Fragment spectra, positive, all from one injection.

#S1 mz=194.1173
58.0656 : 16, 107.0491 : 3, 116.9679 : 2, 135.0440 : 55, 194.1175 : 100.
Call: Tentatively (4-carboxyphenyl)methyl-trimethylazanium, C[N+](C)(C)Cc1ccc(C(=O)O)cc1 (C11H16NO2, [M]+). It comes off at 397 s.
Possible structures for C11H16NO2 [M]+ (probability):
- (4-carboxyphenyl)methyl-trimethylazanium, C[N+](C)(C)Cc1ccc(C(=O)O)cc1 (0.58)
- (3-carboxyphenyl)methyl-trimethylazanium, C[N+](C)(C)Cc1cccc(C(=O)O)c1 (0.06)
- none of these (0.36)
Fragment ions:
- 58.0656 C3H8N+ (C8H8O2 lost)
- 107.0491 C7H7O+ (C4H9NO lost)
- 135.0440 C8H7O2+ (C3H9N lost)
- 194.1175 C11H16NO2+ precursor

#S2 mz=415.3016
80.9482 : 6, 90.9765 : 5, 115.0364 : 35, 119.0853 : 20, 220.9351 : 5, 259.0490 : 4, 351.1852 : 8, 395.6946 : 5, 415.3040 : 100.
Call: Tentative composition C21H44NaO6+. Another ion of the same compound would help confirm this. It comes off at 386 s.
Fragment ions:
- 115.0364 C3H8NaO3+
- 119.0853 C9H11+
- 415.3040 C21H44NaO6+ precursor

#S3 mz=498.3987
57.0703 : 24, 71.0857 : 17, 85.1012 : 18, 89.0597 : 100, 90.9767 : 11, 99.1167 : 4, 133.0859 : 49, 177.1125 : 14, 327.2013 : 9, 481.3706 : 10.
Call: Tentatively CCCCCCCCCCCOCCOCCOCCOCCOCCOCCOCCO or a related isomer (C25H52O8, [M+NH4]+). Likely class: Organooxygen compounds. It comes off at 397 s.
Possible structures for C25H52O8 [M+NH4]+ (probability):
- CCCCCCCCCCCOCCOCCOCCOCCOCCOCCOCCO (0.69)
- none of these (0.31)
Fragment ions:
- 57.0703 C4H9+
- 71.0857 C5H11+
- 85.1012 C6H13+
- 89.0597 C4H9O2+
- 99.1167 C7H15+
- 133.0859 C6H13O3+
- 177.1125 C8H17O4+
- 327.2013 C14H31O8+ (C11H25N lost)

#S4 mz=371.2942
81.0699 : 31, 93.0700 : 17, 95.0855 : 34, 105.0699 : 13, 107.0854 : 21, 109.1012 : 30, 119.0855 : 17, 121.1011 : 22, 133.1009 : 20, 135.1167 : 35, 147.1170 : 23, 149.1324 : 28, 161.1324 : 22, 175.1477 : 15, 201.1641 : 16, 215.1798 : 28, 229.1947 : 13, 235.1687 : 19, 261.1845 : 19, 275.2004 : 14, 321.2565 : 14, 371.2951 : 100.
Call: [M+H-2H2O]+ of C25H42O4; probably Methyl Deoxycholate, COC(=O)CCC(C)C1CCC2C3CCC4CC(O)CCC4(C)C3CC(O)C12C or a near isomer. Likely class: Steroids and steroid derivatives. It comes off at 401 s.
Possible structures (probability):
- Methyl Deoxycholate, COC(=O)CCC(C)C1CCC2C3CCC4CC(O)CCC4(C)C3CC(O)C12C as [M+H-2H2O]+ (0.48)
- COC(=O)CCC(C)C1CCC2C3C(O)CC4CC(O)CCC4(C)C3CCC12C as [M+H-2H2O]+ (0.06)
- COC(=O)CCC(C)C1CCC2C3CCC4C=CCCC4(C)C3CC(O)C12C as [M+H-H2O]+ (0.05)
- COC(=O)CCC(C)C1CCC2C3CCC4CC(O)CCC4(C)C3C(O)CC12C as [M+H-2H2O]+ (0.05)
- CC(CCC(=O)O)C1(C)CCC2C3C(O)CC4CC(O)CCC4(C)C3CCC21C as [M+H-2H2O]+ (0.03)
- none of these (0.33)
Fragment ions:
- 81.0699 C6H9+
- 93.0700 C7H9+
- 95.0855 C7H11+
- 105.0699 C8H9+
- 107.0854 C8H11+
- 109.1012 C8H13+
- 119.0855 C9H11+
- 121.1011 C9H13+
- 133.1009 C10H13+
- 135.1167 C10H15+
- 147.1170 C11H15+
- 149.1324 C11H17+
- 161.1324 C12H17+
- 175.1477 C13H19+ (C12H20O2 lost)
- 201.1641 C15H21+ (C10H18O2 lost)
- 215.1798 C16H23+ (C9H16O2 lost)
- 229.1947 C17H25+ (C8H14O2 lost)
- 235.1687 C15H23O2+ (C10H16 lost)
- 261.1845 C17H25O2+ (C8H14 lost)
- 275.2004 C18H27O2+ (C7H12 lost)
- 321.2565 C24H33+ (CH6O2 lost)
- 371.2951 C25H39O2+ precursor

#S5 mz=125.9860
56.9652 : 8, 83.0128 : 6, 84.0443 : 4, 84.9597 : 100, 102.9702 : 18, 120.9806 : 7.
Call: Probably not a sample metabolite as such: calcium adduct ion, CaC3H4NO2+. It comes off at 401 s.

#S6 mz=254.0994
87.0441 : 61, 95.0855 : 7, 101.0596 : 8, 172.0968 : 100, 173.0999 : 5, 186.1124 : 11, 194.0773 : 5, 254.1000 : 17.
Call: Tentatively 2-[acetyl(2-acetyloxyethyl)amino]ethyl acetate, CC(=O)OCCN(CCOC(C)=O)C(C)=O (C10H17NO5, [M+Na]+). Likely class: Carboxylic acids and derivatives. It comes off at 401 s.
Possible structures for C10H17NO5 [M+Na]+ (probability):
- 2-[acetyl(2-acetyloxyethyl)amino]ethyl acetate, CC(=O)OCCN(CCOC(C)=O)C(C)=O (0.65)
- none of these (0.35)
Fragment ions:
- 87.0441 C4H7O2+ (C6H10NNaO3 lost)
- 95.0855 C7H11+ (C3H6NNaO5 lost)
- 101.0596 C5H9O2+ (C5H8NNaO3 lost)
- 172.0968 C8H14NO3+ (C2H3NaO2 lost)
- 186.1124 C9H16NO3+ (CHNaO2 lost)
- 254.1000 C10H17NNaO5+ precursor

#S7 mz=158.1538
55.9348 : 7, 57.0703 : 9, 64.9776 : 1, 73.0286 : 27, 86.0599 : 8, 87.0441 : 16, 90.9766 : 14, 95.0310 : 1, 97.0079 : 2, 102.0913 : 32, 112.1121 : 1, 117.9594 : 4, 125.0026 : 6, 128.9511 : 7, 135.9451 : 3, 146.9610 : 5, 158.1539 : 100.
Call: Tentative composition C9H20NO+. It comes off at 393 s.

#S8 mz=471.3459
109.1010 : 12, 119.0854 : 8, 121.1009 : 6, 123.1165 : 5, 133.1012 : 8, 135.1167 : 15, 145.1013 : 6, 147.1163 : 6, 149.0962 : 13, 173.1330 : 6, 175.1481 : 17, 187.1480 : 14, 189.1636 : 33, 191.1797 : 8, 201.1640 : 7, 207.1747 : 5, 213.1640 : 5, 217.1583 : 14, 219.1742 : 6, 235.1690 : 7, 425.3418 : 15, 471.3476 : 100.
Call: Tentatively enoxolone, CC1(C(=O)O)CCC2(C)CCC3(C)C(=CC(=O)C4C5(C)CCC(O)C(C)(C)C5CCC43C)C2C1 (C30H46O4, [M+H]+). It comes off at 384 s.
Possible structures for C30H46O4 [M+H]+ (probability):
- enoxolone, CC1(C(=O)O)CCC2(C)CCC3(C)C(=CC(=O)C4C5(C)CCC(O)C(C)(C)C5CCC43C)C2C1 (0.51)
- CC1(C)CCC2(C(=O)O)CCC3(C)C(=CC(=O)C4C5(C)CCC(O)C(C)(C)C5CCC43C)C2C1 (0.10)
- Obtusilin, CC1CCC2(C(=O)O)CCC3(C)C(=CC(=O)C4C5(C)CCC(O)C(C)(C)C5CCC43C)C2C1C (0.08)
- CC1(C(=O)O)CCC2(C)CCC3(C)C(=CC(=O)C4C5(C)C(O)CCC(C)(C)C5CCC43C)C2C1 (0.04)
- none of these (0.27)
Fragment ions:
- 109.1010 C8H13+
- 119.0854 C9H11+
- 121.1009 C9H13+
- 123.1165 C9H15+
- 133.1012 C10H13+
- 135.1167 C10H15+
- 145.1013 C11H13+
- 147.1163 C11H15+
- 149.0962 C10H13O+
- 173.1330 C13H17+
- 175.1481 C13H19+
- 187.1480 C14H19+
- 189.1636 C14H21+
- 191.1797 C14H23+
- 201.1640 C15H21+
- 207.1747 C14H23O+
- 213.1640 C16H21+
- 217.1583 C15H21O+
- 219.1742 C15H23O+
- 235.1690 C15H23O2+
- 425.3418 C29H45O2+ (CH2O2 lost)
- 471.3476 C30H47O4+ precursor

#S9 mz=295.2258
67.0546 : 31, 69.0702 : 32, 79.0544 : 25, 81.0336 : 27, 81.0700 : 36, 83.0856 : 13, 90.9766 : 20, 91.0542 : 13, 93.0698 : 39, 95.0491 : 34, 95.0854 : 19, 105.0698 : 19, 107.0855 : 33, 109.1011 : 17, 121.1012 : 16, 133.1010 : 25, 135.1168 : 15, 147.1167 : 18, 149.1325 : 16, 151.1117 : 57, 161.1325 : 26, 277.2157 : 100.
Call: Ion C18H31O3+, likely [M+H]+ of C18H30O3; structure open. Likely class: Fatty Acyls. It comes off at 396 s.
Fragment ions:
- 67.0546 C5H7+
- 69.0702 C5H9+
- 79.0544 C6H7+
- 81.0336 C5H5O+
- 81.0700 C6H9+
- 83.0856 C6H11+
- 91.0542 C7H7+
- 93.0698 C7H9+
- 95.0491 C6H7O+
- 95.0854 C7H11+
- 105.0698 C8H9+ (C10H22O3 lost)
- 107.0855 C8H11+ (C10H20O3 lost)
- 109.1011 C8H13+ (C10H18O3 lost)
- 121.1012 C9H13+ (C9H18O3 lost)
- 133.1010 C10H13+ (C8H18O3 lost)
- 135.1168 C10H15+ (C8H16O3 lost)
- 147.1167 C11H15+ (C7H16O3 lost)
- 149.1325 C11H17+ (C7H14O3 lost)
- 151.1117 C10H15O+ (C8H16O2 lost)
- 161.1325 C12H17+ (C6H14O3 lost)
- 277.2157 C18H29O2+ (H2O lost)

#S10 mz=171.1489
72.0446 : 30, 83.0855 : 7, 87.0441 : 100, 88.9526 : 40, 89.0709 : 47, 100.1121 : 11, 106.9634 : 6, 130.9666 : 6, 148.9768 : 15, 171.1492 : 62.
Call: Ion C9H19N2O+, likely [M+H]+ of C9H18N2O; structure open. Much of the strong signal is not assigned to this ion. It comes off at 391 s.

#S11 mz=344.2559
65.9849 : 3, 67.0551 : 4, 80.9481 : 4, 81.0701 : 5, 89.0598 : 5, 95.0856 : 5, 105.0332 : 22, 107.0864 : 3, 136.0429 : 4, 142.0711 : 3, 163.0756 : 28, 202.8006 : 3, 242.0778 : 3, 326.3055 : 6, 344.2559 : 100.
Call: A weak lead: NAE 18:3, C20H35NO2, [M+Na]+. Another ion of the same compound would help confirm this. It comes off at 393 s.
Fragment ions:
- 67.0551 C5H7+
- 81.0701 C6H9+
- 95.0856 C7H11+
- 105.0332 C7H5O+
- 107.0864 C8H11+
- 163.0756 C10H11O2+ (C10H24NNa lost)
- 344.2559 C20H35NNaO2+ precursor

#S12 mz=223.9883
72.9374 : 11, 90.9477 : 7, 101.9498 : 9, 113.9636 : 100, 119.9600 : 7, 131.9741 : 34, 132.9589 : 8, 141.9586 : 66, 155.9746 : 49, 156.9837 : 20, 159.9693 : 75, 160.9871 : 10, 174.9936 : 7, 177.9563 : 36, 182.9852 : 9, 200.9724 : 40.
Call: Reads as inorganic or metal-containing ion. It comes off at 394 s.

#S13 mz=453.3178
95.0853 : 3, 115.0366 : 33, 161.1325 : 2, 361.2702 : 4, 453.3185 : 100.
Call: Ion C24H46NaO6+, likely [M+Na]+ of C24H46O6; structure open. This scan alone may not settle the call. It comes off at 392 s.
Fragment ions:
- 95.0853 C7H11+
- 115.0366 C3H8NaO3+
- 161.1325 C12H17+
- 361.2702 C21H38NaO3+ (C3H8O3 lost)
- 453.3185 C24H46NaO6+ precursor

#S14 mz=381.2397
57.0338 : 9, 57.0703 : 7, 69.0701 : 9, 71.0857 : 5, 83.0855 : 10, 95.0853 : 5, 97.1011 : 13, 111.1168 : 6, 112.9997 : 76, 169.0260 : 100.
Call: Tentative composition C18H38O6P+. Another ion of the same compound would help confirm this. It comes off at 391 s.
Fragment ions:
- 57.0338 C3H5O+
- 57.0703 C4H9+
- 69.0701 C5H9+
- 71.0857 C5H11+
- 83.0855 C6H11+
- 95.0853 C7H11+
- 97.1011 C7H13+
- 111.1168 C8H15+
- 112.9997 CH6O4P+
- 169.0260 C4H10O5P+

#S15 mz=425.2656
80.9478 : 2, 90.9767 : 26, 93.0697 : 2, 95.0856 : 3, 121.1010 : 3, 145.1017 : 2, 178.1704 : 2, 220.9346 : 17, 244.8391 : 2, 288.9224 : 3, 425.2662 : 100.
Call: Ion formula C25H38NaO4+; adduct and structure open. This scan alone may not settle the call. It comes off at 390 s.

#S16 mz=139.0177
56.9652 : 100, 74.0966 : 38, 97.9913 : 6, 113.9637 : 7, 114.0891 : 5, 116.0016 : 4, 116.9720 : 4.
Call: Reads as inorganic or metal-containing ion. It comes off at 392 s.

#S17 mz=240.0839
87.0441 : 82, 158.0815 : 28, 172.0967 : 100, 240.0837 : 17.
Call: Tentative composition C9H15NNaO5+. Another ion of the same compound would help confirm this. It comes off at 395 s.
Fragment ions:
- 87.0441 C4H7O2+ (C5H8NNaO3 lost)
- 158.0815 C7H12NO3+ (C2H3NaO2 lost)
- 172.0967 C8H14NO3+ (CHNaO2 lost)
- 240.0837 C9H15NNaO5+ precursor

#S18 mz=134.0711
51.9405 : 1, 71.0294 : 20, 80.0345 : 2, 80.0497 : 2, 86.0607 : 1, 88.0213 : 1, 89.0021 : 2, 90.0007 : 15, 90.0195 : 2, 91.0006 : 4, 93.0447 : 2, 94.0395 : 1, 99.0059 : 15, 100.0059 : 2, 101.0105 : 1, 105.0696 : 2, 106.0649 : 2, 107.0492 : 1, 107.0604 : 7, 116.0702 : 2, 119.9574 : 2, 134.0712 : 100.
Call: Tentative composition C7H8N3+. Possibly formed in the source. It comes off at 398 s.

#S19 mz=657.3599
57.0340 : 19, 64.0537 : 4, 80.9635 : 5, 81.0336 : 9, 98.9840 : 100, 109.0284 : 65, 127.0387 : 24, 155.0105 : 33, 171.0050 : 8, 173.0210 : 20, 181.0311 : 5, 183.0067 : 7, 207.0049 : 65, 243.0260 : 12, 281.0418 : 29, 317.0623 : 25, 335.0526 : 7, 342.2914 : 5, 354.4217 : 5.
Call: By mass alone: 109.0284 C6H5O2+, 81.0336 C5H5O+, 57.0340 C3H5O+. Formula candidates: C35H54NaO10+ (84% of fragment height). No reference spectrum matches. It comes off at 394 s.

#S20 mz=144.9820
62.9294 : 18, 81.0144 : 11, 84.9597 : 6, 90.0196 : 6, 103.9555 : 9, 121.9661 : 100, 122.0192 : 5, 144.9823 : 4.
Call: Reads as inorganic or metal-containing ion. It comes off at 396 s.

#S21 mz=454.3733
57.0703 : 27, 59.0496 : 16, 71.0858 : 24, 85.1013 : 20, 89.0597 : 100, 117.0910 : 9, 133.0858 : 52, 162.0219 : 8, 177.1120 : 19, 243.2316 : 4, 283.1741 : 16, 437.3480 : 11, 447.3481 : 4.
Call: Tentatively CCCCCCCCCCCOCCOCCOCCOCCOCCOCCO or a related isomer (C23H48O7, [M+NH4]+). Likely class: Organooxygen compounds. It comes off at 399 s.
Possible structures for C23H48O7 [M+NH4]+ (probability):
- CCCCCCCCCCCOCCOCCOCCOCCOCCOCCO (0.66)
- none of these (0.34)
Fragment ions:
- 57.0703 C4H9+
- 59.0496 C3H7O+
- 71.0858 C5H11+
- 85.1013 C6H13+
- 89.0597 C4H9O2+
- 117.0910 C6H13O2+
- 133.0858 C6H13O3+
- 177.1120 C8H17O4+
- 243.2316 C15H31O2+
- 283.1741 C12H27O7+ (C11H25N lost)
- 437.3480 C23H49O7+ (NH3 lost)

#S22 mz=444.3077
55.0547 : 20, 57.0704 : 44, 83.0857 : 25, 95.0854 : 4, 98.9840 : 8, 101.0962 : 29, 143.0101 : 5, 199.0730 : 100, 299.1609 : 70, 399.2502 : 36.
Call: Ion C20H47NO7P+, likely [M+NH4]+ of C20H43O7P; structure open. Likely class: Organic phosphoric acids and derivatives. It comes off at 390 s.
Fragment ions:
- 55.0547 C4H7+
- 57.0704 C4H9+
- 83.0857 C6H11+
- 95.0854 C7H11+
- 98.9840 H4O4P+
- 101.0962 C6H13O+
- 143.0101 C2H8O5P+
- 199.0730 C6H16O5P+
- 299.1609 C12H28O6P+ (C8H19NO lost)
- 399.2502 C18H40O7P+ (C2H7N lost)

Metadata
Organism: Mus musculus
Instrument: Q Exactive
Preparation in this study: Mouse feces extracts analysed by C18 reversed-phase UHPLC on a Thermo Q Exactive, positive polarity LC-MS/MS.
Material: feces
Genotype: Fpr1 knockout
Medium: normal chow diet
Title: SEED - Fpr1
Keywords: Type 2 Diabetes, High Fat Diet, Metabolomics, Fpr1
